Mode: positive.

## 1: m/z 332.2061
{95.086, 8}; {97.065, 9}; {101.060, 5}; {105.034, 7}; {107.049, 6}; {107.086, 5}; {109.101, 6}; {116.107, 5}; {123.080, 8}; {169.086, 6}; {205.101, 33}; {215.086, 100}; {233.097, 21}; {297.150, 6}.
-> By mass alone: 109.101 C8H13+, 107.086 C8H11+, 95.086 C7H11+. Formula: undetermined. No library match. tR 3.6 min.

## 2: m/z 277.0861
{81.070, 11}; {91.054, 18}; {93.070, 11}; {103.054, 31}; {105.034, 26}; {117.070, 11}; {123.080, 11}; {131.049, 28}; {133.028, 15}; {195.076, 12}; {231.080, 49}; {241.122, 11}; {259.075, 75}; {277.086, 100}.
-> Likely formula C18H12O3 ([M+H]+, ion C18H13O3+). Estimated probability 0.84. tR 3.6 min.
Peak assignments: 277.086 precursor; 259.075 C18H11O2+ loss of H2O; 231.080 C17H11O+ loss of CH2O2; 133.028 C8H5O2+; 131.049 C9H7O+; 105.034 C7H5O+; 103.054 C8H7+; 91.054 C7H7+

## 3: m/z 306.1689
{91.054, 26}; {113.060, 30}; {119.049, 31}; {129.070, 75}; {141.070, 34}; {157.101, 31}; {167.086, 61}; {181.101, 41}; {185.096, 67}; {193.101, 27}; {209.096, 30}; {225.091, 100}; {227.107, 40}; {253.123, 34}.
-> Ranked ion formulas (unconfirmed): C17H24NO4+, score 0.70. If C17H24NO4+: fragment formulas: 253.123 C17H17O2+, 227.107 C15H15O2+, 225.091 C15H13O2+, 209.096 C15H13O+, 193.101 C15H13+, 185.096 C13H13O+, 181.101 C14H13+, 167.086 C13H11+, 157.101 C12H13+, 141.070 C11H9+, 129.070 C10H9+, 119.049 C8H7O+, 113.060 C6H9O2+, 91.054 C7H7+. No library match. tR 3.6 min.

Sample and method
Sample origin: Marinobacter
Instrument: Q Exactive
Preparation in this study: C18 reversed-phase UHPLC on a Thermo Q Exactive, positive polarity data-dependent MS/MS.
Treatment: iron 3 mM
Title: Bacterial inhibitory zone exp 20190118
